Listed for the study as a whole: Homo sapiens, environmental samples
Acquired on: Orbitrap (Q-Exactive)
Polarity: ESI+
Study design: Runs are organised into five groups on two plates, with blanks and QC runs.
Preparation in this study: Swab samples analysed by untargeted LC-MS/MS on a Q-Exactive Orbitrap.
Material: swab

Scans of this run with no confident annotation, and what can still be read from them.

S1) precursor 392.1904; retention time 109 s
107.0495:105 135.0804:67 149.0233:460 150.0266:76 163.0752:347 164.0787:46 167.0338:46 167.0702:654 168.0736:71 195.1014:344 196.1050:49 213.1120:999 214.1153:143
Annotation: [M+NH4]+ of C17H26O9; a weak lead is Dihydrosyringin, COc1cc(CCCO)cc(OC)c1OC1OC(CO)C(O)C(O)C1O or something close to it. Likely class: Organooxygen compounds.
Peaks: 213.1120: C11H17O4+; 195.1014: C11H15O3+; 167.0702: C9H11O3+; 167.0338: C8H7O4+; 163.0752: C10H11O2+; 149.0233: C8H5O3+; 135.0804: C9H11O+; 107.0495: C7H7O+
Structure candidates for C17H26O9 [M+NH4]+, most likely first: Dihydrosyringin, COc1cc(CCCO)cc(OC)c1OC1OC(CO)C(O)C(O)C1O 0.62; none of these 0.38

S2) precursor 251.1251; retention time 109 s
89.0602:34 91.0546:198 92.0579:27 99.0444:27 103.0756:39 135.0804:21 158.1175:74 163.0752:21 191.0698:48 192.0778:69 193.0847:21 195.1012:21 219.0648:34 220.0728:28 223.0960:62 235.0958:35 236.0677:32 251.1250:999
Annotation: Composition C12H20NaO4+; not identified further. A better scan would help confirm this.

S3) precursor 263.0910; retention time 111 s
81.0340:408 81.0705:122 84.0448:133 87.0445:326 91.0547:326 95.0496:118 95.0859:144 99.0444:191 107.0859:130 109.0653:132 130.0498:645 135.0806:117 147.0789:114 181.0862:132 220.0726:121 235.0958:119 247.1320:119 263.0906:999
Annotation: Tentative composition C14H15O5+. A better scan would help confirm this.
Peaks: 263.0906: precursor; 235.0958: C13H15O4+ (loss of CO); 220.0726: C12H12O4+•; 181.0862: C10H13O3+ (loss of C4H2O2); 135.0806: C9H11O+; 109.0653: C7H9O+; 107.0859: C8H11+; 99.0444: C5H7O2+; 95.0859: C7H11+; 95.0496: C6H7O+; 91.0547: C7H7+; 87.0445: C4H7O2+; 81.0705: C6H9+; 81.0340: C5H5O+

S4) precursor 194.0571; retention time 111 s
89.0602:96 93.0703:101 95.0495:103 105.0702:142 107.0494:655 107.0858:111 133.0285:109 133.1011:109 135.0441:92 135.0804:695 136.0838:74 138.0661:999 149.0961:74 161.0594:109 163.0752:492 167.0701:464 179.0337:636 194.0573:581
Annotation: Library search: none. Formula: undetermined. Low-mass fragments fit 138.0661 C6H8N3O+, 95.0495 C6H7O+, 89.0602 C4H9O2+.

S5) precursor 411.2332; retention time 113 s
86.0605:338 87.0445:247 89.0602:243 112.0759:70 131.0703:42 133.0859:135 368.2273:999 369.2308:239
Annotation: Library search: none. Ranked ion formulas (unconfirmed): C17H35N2O9+, score 0.19. Neutral losses: HNCO to 368.2273. Low-mass fragments fit 112.0759 C6H10NO+, 89.0602 C4H9O2+, 87.0445 C4H7O2+, 86.0605 C4H8NO+. Often a marker: 89.0602 (polyethylene glycol unit); isomers are possible.

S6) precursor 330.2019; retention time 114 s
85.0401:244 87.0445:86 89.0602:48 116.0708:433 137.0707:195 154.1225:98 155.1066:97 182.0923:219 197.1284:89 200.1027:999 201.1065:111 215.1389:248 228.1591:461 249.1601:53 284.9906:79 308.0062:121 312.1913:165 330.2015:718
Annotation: Tentative composition C15H28N3O5+. A better scan would help confirm this.
Peaks: 330.2015: precursor; 312.1913: C15H26N3O4+ (loss of H2O); 249.1601: C14H21N2O2+ (loss of CH7NO3); 228.1591: C12H22NO3+; 215.1389: C10H19N2O3+; 200.1027: C8H14N3O3+; 197.1284: C10H17N2O2+; 182.0923: C8H12N3O2+; 155.1066: C9H15O2+; 154.1225: C9H16NO+; 137.0707: C7H9N2O+; 116.0708: C5H10NO2+; 89.0602: C4H9O2+; 87.0445: C4H7O2+; 85.0401: C3H5N2O+

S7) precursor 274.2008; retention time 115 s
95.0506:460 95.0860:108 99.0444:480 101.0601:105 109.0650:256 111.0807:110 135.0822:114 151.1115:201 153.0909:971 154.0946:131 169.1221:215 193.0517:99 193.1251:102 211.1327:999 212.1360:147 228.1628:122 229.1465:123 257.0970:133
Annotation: Tentative composition C14H28NO4+.

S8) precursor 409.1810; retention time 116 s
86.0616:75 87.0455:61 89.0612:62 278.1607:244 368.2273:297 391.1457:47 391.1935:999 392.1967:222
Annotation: Composition C19H30NaO8+; not identified further. This ion alone may not settle the call.

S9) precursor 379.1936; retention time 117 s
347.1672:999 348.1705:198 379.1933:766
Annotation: Tentative composition C22H24FN4O+.
Peaks: 379.1933: precursor; 347.1672: C21H20FN4+ (loss of CH4O)

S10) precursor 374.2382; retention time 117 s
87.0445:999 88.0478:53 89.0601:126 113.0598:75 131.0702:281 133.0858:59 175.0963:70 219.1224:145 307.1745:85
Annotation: Tentative composition C15H36NO9+.
Peaks: 307.1745: C14H27O7+ (loss of CH9NO2); 175.0963: C8H15O4+; 131.0702: C6H11O3+; 113.0598: C6H9O2+; 89.0601: C4H9O2+; 87.0445: C4H7O2+
Structure candidates for C15H32O9 [M+NH4]+, most likely first: COC(O)COCCOCCOCCOCCOCCOCCO 0.41; none of these 0.59

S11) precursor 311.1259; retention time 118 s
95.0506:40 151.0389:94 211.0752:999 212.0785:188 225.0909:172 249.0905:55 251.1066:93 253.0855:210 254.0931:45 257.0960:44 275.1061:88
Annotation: Tentative composition C19H19O4+. The call may need more than this one scan.
Peaks: 275.1061: C19H15O2+ (loss of 2 H2O); 257.0960: C19H13O+ (loss of 3 H2O); 253.0855: C16H13O3+ (loss of C3H6O); 251.1066: C17H15O2+ (loss of C2H4O2); 249.0905: C17H13O2+ (loss of C2H6O2); 225.0909: C15H13O2+ (loss of C4H6O2); 211.0752: C14H11O2+; 151.0389: C8H7O3+

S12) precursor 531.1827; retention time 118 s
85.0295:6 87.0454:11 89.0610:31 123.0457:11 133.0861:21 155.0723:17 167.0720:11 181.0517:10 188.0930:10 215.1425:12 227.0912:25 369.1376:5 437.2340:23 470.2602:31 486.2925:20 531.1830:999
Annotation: Tentative composition C25H32NaO11+.

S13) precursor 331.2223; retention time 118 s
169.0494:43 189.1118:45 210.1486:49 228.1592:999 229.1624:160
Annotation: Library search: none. Ranked ion formulas (unconfirmed): C16H31N2O5+, score 0.71. If right, neutral C16H30N2O5, [M+H]+. If C16H31N2O5+: fragment formulas: 228.1592 C12H22NO3+, 210.1486 C12H20NO2+, 189.1118 C9H17O4+, 169.0494 C8H9O4+.

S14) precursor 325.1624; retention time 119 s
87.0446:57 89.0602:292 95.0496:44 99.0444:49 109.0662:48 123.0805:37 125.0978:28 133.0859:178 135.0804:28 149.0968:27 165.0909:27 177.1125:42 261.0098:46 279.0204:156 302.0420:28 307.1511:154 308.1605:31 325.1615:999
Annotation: Tentative composition C15H26NaO6+. A better scan would help confirm this.
Peaks: 325.1615: precursor; 307.1511: C15H24NaO5+ (loss of H2O); 177.1125: C8H17O4+; 165.0909: C10H13O2+; 149.0968: C10H13O+; 135.0804: C9H11O+; 123.0805: C8H11O+; 99.0444: C5H7O2+; 95.0496: C6H7O+; 89.0602: C4H9O2+; 87.0446: C4H7O2+

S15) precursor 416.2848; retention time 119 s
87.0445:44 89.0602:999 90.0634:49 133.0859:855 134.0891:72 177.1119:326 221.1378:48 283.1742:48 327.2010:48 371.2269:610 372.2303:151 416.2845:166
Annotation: C18H42NO9+; most likely C18H38O9 as [M+NH4]+. No structure assigned.
Peaks: 416.2845: precursor; 371.2269: C16H35O9+ (loss of C2H7N); 327.2010: C14H31O8+ (loss of C4H11NO); 283.1742: C12H27O7+; 221.1378: C10H21O5+; 177.1119: C8H17O4+; 89.0602: C4H9O2+; 87.0445: C4H7O2+
Structure candidates for C18H38O9 [M+NH4]+, most likely first: 3,6,9,12,15,18,21,24-octaoxahexacosan-1-ol, CCOCCOCCOCCOCCOCCOCCOCCOCCO 0.41; none of these 0.59

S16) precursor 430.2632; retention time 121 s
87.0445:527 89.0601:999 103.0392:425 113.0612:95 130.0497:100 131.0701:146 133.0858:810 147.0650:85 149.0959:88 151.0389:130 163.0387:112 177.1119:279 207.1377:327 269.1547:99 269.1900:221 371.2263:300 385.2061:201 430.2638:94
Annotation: C18H40NO10+; most likely C18H36O10 as [M+NH4]+. No structure assigned.
Peaks: 430.2638: precursor; 385.2061: C16H33O10+ (loss of C2H7N); 371.2263: C16H35O9+ (loss of C2H5NO); 207.1377: C13H19O2+; 177.1119: C8H17O4+; 163.0387: C9H7O3+; 151.0389: C8H7O3+; 149.0959: C10H13O+; 147.0650: C6H11O4+; 131.0701: C6H11O3+; 103.0392: C4H7O3+; 89.0601: C4H9O2+; 87.0445: C4H7O2+

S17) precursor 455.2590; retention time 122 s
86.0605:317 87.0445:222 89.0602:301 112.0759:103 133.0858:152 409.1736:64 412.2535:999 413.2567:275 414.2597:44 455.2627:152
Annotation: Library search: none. Ranked ion formulas (unconfirmed): C19H39N2O10+, score 0.34. Neutral losses: HNCO to 412.2535. Low-mass fragments fit 112.0759 C6H10NO+, 89.0602 C4H9O2+, 87.0445 C4H7O2+, 86.0605 C4H8NO+. Often a marker: 89.0602 (polyethylene glycol unit); isomers are possible.

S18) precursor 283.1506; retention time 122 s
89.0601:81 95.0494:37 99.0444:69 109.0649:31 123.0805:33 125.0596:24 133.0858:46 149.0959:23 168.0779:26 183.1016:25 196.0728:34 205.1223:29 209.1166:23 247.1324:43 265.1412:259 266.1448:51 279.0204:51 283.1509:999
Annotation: C13H24NaO5+; most likely C13H24O5 as [M+Na]+. No structure assigned.
Peaks: 283.1509: precursor; 265.1412: C13H22NaO4+ (loss of H2O); 209.1166: C12H17O3+ (loss of CH7NaO2); 205.1223: C13H17O2+ (loss of H7NaO3); 183.1016: C10H15O3+; 149.0959: C10H13O+; 125.0596: C7H9O2+; 123.0805: C8H11O+; 109.0649: C7H9O+; 99.0444: C5H7O2+; 95.0494: C6H7O+; 89.0601: C4H9O2+

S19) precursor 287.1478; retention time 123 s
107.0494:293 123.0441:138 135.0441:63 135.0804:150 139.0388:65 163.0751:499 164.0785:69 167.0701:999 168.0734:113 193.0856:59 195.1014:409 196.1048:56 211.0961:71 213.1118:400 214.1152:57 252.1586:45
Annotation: C14H23O6+; most likely C14H22O6 as [M+H]+. No structure assigned.
Peaks: 213.1118: C11H17O4+ (loss of C3H6O2); 211.0961: C11H15O4+ (loss of C3H8O2); 195.1014: C11H15O3+ (loss of C3H8O3); 193.0856: C11H13O3+ (loss of C3H10O3); 167.0701: C9H11O3+; 139.0388: C7H7O3+; 135.0804: C9H11O+; 135.0441: C8H7O2+; 123.0441: C7H7O2+; 107.0494: C7H7O+
Structure candidates for C14H22O6 [M+H]+, most likely first: COc1cc(CCCO)cc(OC)c1OC(CO)CO 0.14; none of these 0.86

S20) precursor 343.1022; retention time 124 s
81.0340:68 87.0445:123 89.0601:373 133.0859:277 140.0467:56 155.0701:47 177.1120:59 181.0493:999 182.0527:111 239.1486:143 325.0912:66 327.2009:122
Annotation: [M+H-H2O]+ of C15H20O10; a weak lead is COc1cc(C(=O)OCC2OC(O)C(O)C(O)C2O)cc(OC)c1O or something close to it.
Peaks: 325.0912: C15H17O8+ (loss of H2O); 181.0493: C9H9O4+; 155.0701: C8H11O3+; 89.0601: C4H9O2+; 87.0445: C4H7O2+; 81.0340: C5H5O+
Structure candidates for C15H20O10 [M+H-H2O]+, most likely first: COc1cc(C(=O)OCC2OC(O)C(O)C(O)C2O)cc(OC)c1O 0.38; Benzoic acid + 1O, 2MeO, O-Hex, COc1cc(C(=O)OC2OC(CO)C(O)C(O)C2O)cc(OC)c1O 0.09; none of these 0.53

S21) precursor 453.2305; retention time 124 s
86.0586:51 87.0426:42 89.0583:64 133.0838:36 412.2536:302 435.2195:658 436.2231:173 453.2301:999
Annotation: Tentative composition C28H29N4O2+. A better scan would help confirm this.
Peaks: 453.2301: precursor; 435.2195: C28H27N4O+ (loss of H2O)

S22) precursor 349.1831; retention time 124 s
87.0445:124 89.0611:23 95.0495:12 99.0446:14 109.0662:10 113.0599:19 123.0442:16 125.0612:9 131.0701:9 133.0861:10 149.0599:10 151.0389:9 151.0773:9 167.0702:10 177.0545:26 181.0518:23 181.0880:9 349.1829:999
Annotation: Likely heptaethylene glycol, OCCOCCOCCOCCOCCOCCOCCO (C14H30O8, [M+Na]+). This ion alone may not settle the call.
Peaks: 349.1829: precursor; 167.0702: C9H11O3+; 151.0389: C8H7O3+; 149.0599: C9H9O2+; 131.0701: C6H11O3+; 123.0442: C7H7O2+; 113.0599: C6H9O2+; 99.0446: C5H7O2+; 95.0495: C6H7O+; 87.0445: C4H7O2+

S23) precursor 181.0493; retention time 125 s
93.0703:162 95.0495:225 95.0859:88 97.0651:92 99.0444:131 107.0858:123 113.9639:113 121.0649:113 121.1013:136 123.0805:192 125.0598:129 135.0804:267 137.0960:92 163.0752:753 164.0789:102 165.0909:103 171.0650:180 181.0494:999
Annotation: Composition C9H9O4+; not identified further.

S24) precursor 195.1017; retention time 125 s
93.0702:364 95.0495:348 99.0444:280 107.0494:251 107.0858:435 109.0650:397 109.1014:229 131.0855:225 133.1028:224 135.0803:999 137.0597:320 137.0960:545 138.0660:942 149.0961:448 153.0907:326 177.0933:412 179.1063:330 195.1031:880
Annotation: C11H15O3+; most likely C11H14O3 as [M+H]+. No structure assigned.
Peaks: 195.1031: precursor; 153.0907: C9H13O2+ (loss of C2H2O); 149.0961: C10H13O+ (loss of CH2O2); 137.0960: C9H13O+ (loss of C2H2O2); 137.0597: C8H9O2+ (loss of C3H6O); 135.0803: C9H11O+ (loss of C2H4O2); 131.0855: C10H11+ (loss of CH2O2 + H2O); 109.1014: C8H13+ (loss of C3H2O3); 109.0650: C7H9O+ (loss of C4H6O2); 107.0858: C8H11+ (loss of C3H4O3); 107.0494: C7H7O+ (loss of C4H8O2); 99.0444: C5H7O2+ (loss of C6H8O); 95.0495: C6H7O+; 93.0702: C7H9+

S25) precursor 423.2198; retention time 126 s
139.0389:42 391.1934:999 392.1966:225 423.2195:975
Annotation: C17H36NaO10+; most likely C17H36O10 as [M+Na]+. No structure assigned. This ion alone may not settle the call.
Peaks: 423.2195: precursor; 391.1934: C16H32NaO9+ (loss of CH4O); 139.0389: C7H7O3+
